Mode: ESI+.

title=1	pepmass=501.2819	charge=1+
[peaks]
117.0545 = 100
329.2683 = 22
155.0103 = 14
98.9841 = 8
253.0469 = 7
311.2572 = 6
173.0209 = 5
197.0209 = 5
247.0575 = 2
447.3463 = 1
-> Small ions: 117.0545 C5H9O3+. No confident formula. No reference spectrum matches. Retention 587 s.

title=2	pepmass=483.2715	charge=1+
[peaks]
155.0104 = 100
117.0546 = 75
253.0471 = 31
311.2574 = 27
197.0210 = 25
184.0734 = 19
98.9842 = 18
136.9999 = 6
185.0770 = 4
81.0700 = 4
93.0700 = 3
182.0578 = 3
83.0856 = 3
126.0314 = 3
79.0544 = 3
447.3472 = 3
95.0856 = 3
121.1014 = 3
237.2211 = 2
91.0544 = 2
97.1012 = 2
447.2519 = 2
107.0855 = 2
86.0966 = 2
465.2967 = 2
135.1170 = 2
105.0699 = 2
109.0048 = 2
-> Small ions: 117.0546 C5H9O3+. No confident formula. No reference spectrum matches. Retention 589 s.

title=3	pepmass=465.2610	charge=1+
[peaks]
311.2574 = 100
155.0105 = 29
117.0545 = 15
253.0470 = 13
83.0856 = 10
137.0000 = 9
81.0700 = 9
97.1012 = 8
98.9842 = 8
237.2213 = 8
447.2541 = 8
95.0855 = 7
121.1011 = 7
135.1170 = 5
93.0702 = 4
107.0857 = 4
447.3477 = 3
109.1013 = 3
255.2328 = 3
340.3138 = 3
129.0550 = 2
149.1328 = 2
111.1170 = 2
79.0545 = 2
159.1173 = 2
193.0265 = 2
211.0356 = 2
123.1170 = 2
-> Small ions: 121.1011 C9H13+, 117.0545 C5H9O3+, 97.1012 C7H13+, 95.0855 C7H11+, 83.0856 C6H11+, 81.0700 C6H9+. No confident formula. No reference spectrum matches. Retention 589 s.

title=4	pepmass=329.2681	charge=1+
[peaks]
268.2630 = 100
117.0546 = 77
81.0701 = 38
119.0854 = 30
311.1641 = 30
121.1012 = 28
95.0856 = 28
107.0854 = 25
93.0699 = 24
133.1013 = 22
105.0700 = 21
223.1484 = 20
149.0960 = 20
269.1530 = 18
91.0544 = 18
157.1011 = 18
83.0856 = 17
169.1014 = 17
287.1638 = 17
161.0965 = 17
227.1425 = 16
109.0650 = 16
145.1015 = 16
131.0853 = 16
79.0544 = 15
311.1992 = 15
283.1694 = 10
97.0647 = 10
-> Small ions: 121.1012 C9H13+, 119.0854 C9H11+, 117.0546 C5H9O3+, 109.0650 C7H9O+, 107.0854 C8H11+, 105.0700 C8H9+, 97.0647 C6H9O+, 95.0856 C7H11+, 93.0699 C7H9+, 91.0544 C7H7+, 83.0856 C6H11+, 81.0701 C6H9+, 79.0544 C6H7+. Possible markers: 91.0544 (benzyl or tropylium). No confident formula. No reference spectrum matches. Retention 591 s.

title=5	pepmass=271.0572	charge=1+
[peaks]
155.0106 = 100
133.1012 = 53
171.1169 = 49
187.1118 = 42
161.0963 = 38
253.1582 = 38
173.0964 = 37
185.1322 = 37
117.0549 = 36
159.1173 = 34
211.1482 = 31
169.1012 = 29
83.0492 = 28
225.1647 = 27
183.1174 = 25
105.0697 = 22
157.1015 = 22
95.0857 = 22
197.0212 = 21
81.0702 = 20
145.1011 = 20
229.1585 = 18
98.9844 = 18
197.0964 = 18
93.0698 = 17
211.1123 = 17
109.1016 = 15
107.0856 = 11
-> Small ions: 117.0549 C5H9O3+, 105.0697 C8H9+, 93.0698 C7H9+, 83.0492 C5H7O+, 81.0702 C6H9+. No confident formula. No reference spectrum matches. Retention 591 s.

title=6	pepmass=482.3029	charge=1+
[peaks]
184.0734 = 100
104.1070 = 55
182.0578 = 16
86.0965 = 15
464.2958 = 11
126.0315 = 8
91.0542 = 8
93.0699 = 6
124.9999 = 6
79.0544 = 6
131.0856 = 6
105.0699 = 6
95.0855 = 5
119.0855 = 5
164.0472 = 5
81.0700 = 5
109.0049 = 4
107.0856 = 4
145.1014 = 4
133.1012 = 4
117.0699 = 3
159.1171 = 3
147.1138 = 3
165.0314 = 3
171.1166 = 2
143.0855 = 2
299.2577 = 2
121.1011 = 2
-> Small ions: 131.0856 C10H11+, 119.0855 C9H11+, 105.0699 C8H9+, 104.1070 C5H14NO+, 95.0855 C7H11+, 93.0699 C7H9+, 91.0542 C7H7+, 86.0965 C5H12N+, 81.0700 C6H9+, 79.0544 C6H7+. Possible markers: 104.1070 (choline). No confident formula. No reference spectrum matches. Retention 592 s.

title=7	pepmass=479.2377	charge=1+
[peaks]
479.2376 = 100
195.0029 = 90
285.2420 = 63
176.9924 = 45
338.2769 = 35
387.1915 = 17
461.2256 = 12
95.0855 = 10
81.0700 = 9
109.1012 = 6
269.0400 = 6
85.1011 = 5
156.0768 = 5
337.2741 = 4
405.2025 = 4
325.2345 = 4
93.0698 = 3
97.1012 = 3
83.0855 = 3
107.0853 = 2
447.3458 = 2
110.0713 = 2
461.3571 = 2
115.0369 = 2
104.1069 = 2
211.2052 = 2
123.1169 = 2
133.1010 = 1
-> Small ions: 156.0768 C6H10N3O2+, 109.1012 C8H13+, 95.0855 C7H11+, 85.1011 C6H13+, 81.0700 C6H9+. No confident formula. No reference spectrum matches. Retention 593 s.

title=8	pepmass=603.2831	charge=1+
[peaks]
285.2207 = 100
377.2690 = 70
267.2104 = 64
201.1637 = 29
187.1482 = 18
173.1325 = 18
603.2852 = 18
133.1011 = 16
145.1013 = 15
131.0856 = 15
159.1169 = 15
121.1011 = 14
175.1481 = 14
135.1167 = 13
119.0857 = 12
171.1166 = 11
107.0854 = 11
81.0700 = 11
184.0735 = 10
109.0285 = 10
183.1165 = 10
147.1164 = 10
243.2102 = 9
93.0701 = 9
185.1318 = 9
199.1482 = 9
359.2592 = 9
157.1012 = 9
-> Small ions: 173.1325 C13H17+, 171.1166 C13H15+, 159.1169 C12H15+, 147.1164 C11H15+, 135.1167 C10H15+, 131.0856 C10H11+, 121.1011 C9H13+, 119.0857 C9H11+, 109.0285 C6H5O2+, 107.0854 C8H11+, 93.0701 C7H9+, 81.0700 C6H9+. No confident formula. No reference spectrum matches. Retention 594 s.

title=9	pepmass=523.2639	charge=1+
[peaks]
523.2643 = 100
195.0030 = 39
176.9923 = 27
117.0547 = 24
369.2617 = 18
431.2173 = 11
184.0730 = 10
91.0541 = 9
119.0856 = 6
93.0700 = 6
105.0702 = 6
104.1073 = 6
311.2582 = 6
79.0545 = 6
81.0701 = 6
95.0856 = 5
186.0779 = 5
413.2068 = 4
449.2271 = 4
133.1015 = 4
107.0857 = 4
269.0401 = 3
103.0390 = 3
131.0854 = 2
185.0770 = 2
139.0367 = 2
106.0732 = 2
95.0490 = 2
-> Small ions: 131.0854 C10H11+, 119.0856 C9H11+, 117.0547 C5H9O3+, 107.0857 C8H11+, 105.0702 C8H9+, 104.1073 C5H14NO+, 103.0390 C4H7O3+, 95.0856 C7H11+, 93.0700 C7H9+, 91.0541 C7H7+, 81.0701 C6H9+, 79.0545 C6H7+. Possible markers: 104.1073 (choline), 91.0541 (benzyl or tropylium). No confident formula. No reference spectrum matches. Retention 594 s.

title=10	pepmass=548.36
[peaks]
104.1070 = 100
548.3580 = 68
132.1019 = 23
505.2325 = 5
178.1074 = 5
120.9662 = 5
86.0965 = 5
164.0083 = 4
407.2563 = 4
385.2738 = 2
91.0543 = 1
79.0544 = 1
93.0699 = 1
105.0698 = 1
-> Small ions: 132.1019 C6H14NO2+, 104.1070 C5H14NO+. Possible markers: 104.1070 (choline). No confident formula. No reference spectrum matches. Retention 595 s.

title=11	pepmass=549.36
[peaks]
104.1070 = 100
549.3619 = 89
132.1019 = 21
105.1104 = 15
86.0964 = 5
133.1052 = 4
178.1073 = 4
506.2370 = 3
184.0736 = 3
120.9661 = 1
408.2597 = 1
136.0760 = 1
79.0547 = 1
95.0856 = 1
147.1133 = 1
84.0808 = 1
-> Small ions: 132.1019 C6H14NO2+, 104.1070 C5H14NO+. Possible markers: 104.1070 (choline). No confident formula. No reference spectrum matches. Retention 596 s.

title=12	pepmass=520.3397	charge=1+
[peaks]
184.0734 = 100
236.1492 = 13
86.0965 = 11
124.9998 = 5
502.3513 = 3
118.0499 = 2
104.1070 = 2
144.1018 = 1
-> Small ions: 86.0965 C5H12N+. No confident formula. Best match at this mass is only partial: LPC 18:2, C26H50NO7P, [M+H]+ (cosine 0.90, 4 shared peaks). Retention 597 s.

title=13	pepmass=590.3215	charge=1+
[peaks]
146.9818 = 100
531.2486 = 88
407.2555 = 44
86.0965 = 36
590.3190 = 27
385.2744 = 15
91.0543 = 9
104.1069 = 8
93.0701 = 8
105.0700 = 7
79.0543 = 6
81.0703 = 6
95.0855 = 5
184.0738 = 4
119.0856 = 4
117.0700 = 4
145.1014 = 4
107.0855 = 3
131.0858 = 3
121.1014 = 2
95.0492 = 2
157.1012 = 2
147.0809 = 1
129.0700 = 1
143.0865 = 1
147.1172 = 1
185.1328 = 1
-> Small ions: 105.0700 C8H9+, 104.1069 C5H14NO+, 95.0855 C7H11+, 93.0701 C7H9+, 91.0543 C7H7+, 86.0965 C5H12N+, 81.0703 C6H9+, 79.0543 C6H7+. No confident formula. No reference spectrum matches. Retention 598 s.

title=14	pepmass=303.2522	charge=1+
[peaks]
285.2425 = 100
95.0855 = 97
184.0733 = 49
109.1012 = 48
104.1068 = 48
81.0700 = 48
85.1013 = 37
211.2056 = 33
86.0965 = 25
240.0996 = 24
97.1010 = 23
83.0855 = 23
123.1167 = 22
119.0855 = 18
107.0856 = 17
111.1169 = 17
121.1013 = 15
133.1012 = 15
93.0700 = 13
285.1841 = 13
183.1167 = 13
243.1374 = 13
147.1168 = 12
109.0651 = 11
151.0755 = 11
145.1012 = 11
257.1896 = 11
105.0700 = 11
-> Small ions: 111.1169 C8H15+, 97.1010 C7H13+, 95.0855 C7H11+, 93.0700 C7H9+, 86.0965 C5H12N+, 85.1013 C6H13+, 83.0855 C6H11+, 81.0700 C6H9+. No confident formula. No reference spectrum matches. Retention 599 s.

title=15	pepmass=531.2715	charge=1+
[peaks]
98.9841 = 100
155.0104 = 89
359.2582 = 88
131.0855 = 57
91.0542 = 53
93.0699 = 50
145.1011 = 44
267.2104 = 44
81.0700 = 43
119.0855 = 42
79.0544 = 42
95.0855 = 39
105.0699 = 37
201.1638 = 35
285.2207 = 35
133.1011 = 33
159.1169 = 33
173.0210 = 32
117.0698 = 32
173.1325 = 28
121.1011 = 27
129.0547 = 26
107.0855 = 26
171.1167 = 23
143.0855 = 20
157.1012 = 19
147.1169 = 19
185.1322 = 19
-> Small ions: 173.1325 C13H17+, 171.1167 C13H15+, 159.1169 C12H15+, 147.1169 C11H15+, 143.0855 C11H11+, 131.0855 C10H11+, 129.0547 C6H9O3+, 121.1011 C9H13+, 119.0855 C9H11+, 117.0698 C9H9+, 107.0855 C8H11+, 105.0699 C8H9+, 95.0855 C7H11+, 93.0699 C7H9+, 91.0542 C7H7+, 81.0700 C6H9+, 79.0544 C6H7+. Possible markers: 91.0542 (benzyl or tropylium). No confident formula. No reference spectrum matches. Retention 600 s.

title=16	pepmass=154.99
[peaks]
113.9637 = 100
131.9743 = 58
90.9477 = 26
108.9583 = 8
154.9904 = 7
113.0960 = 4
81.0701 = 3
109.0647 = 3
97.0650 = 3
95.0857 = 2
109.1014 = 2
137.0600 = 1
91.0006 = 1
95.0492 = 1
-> Likely iron adduct ion: FeC4H7N2O+. Retention 602 s.

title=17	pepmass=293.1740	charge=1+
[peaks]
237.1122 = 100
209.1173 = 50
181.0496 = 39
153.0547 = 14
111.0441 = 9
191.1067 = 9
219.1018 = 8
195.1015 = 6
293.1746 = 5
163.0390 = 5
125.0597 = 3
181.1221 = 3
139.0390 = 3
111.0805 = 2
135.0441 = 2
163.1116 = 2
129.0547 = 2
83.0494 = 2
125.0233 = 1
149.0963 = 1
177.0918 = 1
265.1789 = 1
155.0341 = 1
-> Small ions: 153.0547 C8H9O3+, 111.0441 C6H7O2+. No confident formula. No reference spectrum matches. Retention 604 s.

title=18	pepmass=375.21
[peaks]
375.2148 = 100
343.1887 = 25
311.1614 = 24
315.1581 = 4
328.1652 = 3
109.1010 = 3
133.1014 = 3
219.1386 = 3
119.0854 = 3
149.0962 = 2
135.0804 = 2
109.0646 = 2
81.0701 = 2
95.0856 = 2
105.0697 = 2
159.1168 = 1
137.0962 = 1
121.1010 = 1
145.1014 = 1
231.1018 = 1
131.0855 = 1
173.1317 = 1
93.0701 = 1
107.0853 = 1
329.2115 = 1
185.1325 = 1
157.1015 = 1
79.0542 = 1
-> Small ions: 159.1168 C12H15+, 149.0962 C10H13O+, 137.0962 C9H13O+, 135.0804 C9H11O+, 131.0855 C10H11+, 121.1010 C9H13+, 119.0854 C9H11+, 109.1010 C8H13+, 109.0646 C7H9O+, 105.0697 C8H9+, 95.0856 C7H11+, 81.0701 C6H9+. No confident formula. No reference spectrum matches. Retention 605 s.

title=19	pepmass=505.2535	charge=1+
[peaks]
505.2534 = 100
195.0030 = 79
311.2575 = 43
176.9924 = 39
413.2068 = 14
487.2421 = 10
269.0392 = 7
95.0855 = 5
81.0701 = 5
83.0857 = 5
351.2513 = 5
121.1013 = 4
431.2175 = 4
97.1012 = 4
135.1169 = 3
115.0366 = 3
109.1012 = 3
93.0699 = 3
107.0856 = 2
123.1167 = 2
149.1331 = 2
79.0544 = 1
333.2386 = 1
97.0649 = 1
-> Small ions: 121.1013 C9H13+, 95.0855 C7H11+, 83.0857 C6H11+, 81.0701 C6H9+. No confident formula. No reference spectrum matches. Retention 608 s.

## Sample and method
Source given for the study: environmental samples
Acquired on: Q Exactive
Latitude and longitude as deposited: 34.85 N, 121.60 W
Material: seawater dissolved organic matter
Method: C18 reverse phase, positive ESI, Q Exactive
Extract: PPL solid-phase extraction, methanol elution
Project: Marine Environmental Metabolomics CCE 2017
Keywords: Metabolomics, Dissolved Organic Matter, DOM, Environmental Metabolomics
